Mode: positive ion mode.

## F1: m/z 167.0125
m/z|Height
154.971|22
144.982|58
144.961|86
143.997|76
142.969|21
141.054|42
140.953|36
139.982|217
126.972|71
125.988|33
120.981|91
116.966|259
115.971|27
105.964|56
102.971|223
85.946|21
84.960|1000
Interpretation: Likely inorganic or metal-containing ion. Retention 8.9 min.

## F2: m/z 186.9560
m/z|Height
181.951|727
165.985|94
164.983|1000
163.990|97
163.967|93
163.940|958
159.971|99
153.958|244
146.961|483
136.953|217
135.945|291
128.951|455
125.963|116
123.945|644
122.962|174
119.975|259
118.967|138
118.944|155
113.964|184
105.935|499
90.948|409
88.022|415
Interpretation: Likely inorganic or metal-containing ion. Retention 8.9 min.

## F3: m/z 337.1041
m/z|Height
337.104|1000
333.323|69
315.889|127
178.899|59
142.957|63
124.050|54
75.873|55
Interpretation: Composition C18H18NaO5+; not identified further. This ion alone may not settle the call. Retention 9.0 min.

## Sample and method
Source given for the study: environmental samples
Instrument: Q Exactive
Run details: material: surface swab; setting: roommates apartment; extract: 50% ethanol swab
Dataset: MS Human Habitat Group 4
MassIVE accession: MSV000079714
